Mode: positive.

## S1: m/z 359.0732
74.006|9% "C2H4NS+"
74.024|7% "C2H4NO2+"
76.022|4% "C2H6NS+"
91.054|100% "C7H7+"
144.081|4% "C10H10N+"
Call: Tentatively NC(CSSCC(NC(=O)Cc1ccccc1)C(=O)O)C(=O)O (C14H18N2O5S2, [M+H]+). This scan alone may not settle the call. Confidence 0.52. Collision energy 80.
Structure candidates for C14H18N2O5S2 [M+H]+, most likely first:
  NC(CSSCC(NC(=O)Cc1ccccc1)C(=O)O)C(=O)O (0.52)
  other (0.48)

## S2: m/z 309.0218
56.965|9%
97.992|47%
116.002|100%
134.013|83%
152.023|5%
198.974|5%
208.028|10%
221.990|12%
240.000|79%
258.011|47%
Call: Likely calcium adduct ion: CaC11H13N2O4S+. Confidence 0.62. Collision energy 50.

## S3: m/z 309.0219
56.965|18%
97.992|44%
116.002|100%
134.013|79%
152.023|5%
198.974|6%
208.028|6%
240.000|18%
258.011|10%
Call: Likely calcium adduct ion: CaC11H13N2O4S+. Confidence 0.62. Collision energy 60.

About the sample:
Organism listed for the study: Homo sapiens
Data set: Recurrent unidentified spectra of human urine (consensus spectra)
